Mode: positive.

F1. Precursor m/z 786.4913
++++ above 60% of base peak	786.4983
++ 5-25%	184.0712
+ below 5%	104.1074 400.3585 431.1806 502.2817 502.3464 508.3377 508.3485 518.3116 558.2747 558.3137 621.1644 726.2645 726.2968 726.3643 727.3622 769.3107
Best ion formula, uncertain: C41H73NO11P+. Eluted at 1.5 min.

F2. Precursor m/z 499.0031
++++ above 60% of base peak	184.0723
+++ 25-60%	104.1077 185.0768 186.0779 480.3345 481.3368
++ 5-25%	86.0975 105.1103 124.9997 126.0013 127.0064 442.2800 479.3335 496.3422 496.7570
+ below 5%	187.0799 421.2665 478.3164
Fragments with one fitting formula: 104.1077 C5H14NO+, 86.0975 C5H12N+. Often a marker: 104.1077 (choline); isomers are possible. Eluted at 1.6 min.

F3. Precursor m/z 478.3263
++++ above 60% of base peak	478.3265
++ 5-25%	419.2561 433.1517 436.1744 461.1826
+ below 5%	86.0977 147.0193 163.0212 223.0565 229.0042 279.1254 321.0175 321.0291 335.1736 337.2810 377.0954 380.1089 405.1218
Best ion formula, uncertain: C24H49NO6P+. Another ion of the same compound would help confirm this. Eluted at 1.7 min.

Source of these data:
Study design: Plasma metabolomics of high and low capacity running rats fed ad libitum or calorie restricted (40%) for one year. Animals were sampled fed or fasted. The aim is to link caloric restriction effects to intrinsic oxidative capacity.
Run details: run type: pooled QC; method: reversed phase LC-QTOF
Dataset: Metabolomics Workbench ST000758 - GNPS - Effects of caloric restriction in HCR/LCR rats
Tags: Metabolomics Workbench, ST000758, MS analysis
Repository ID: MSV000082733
